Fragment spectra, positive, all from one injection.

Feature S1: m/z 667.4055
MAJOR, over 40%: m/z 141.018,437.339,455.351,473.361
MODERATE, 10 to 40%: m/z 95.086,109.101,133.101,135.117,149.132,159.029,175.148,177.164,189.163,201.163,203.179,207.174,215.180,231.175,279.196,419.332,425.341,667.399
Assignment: Ion formula probably C36H59O11+. It comes off at 334 s.
Peak assignments: 95.086 C7H11+ | 109.101 C8H13+ | 133.101 C10H13+ | 135.117 C10H15+ | 141.018 C6H5O4+ | 149.132 C11H17+ | 159.029 C6H7O5+ | 175.148 C13H19+ | 177.164 C13H21+ | 189.163 C14H21+ | 201.163 C15H21+ | 203.179 C15H23+ | 207.174 C14H23O+ | 215.180 C16H23+ | 231.175 C16H23O+ | 279.196 C17H27O3+ | 425.341 C29H45O2+ | 455.351 C30H47O3+ | 473.361 C30H49O4+ (C6H10O7 lost) | 667.399 C36H59O11+ (precursor)

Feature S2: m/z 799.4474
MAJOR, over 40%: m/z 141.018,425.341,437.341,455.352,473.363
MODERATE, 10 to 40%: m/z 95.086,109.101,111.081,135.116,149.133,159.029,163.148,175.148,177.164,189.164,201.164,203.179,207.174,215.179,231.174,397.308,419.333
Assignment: Ion C41H67O15+, likely [M+H]+ of C41H66O15; structure open. It comes off at 339 s.
Peak assignments: 95.086 C7H11+ | 109.101 C8H13+ | 111.081 C7H11O+ | 135.116 C10H15+ | 141.018 C6H5O4+ | 149.133 C11H17+ | 159.029 C6H7O5+ | 163.148 C12H19+ | 175.148 C13H19+ | 177.164 C13H21+ | 189.164 C14H21+ | 201.164 C15H21+ | 203.179 C15H23+ | 207.174 C14H23O+ | 215.179 C16H23+ | 231.174 C16H23O+ | 397.308 C27H41O2+ | 425.341 C29H45O2+ | 437.341 C30H45O2+ | 455.352 C30H47O3+ | 473.363 C30H49O4+

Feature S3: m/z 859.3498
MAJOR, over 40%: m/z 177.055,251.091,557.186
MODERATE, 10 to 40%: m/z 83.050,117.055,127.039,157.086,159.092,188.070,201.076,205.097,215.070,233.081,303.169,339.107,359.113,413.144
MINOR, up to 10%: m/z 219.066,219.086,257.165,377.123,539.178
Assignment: Low-mass fragments fit 159.092 C10H11N2+, 157.086 C8H13O3+, 127.039 C6H7O3+, 117.055 C5H9O3+, 83.050 C5H7O+. It comes off at 341 s.

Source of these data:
Sample origin: Pueraria montana
Mass spectrometer: Orbitrap Fusion
Study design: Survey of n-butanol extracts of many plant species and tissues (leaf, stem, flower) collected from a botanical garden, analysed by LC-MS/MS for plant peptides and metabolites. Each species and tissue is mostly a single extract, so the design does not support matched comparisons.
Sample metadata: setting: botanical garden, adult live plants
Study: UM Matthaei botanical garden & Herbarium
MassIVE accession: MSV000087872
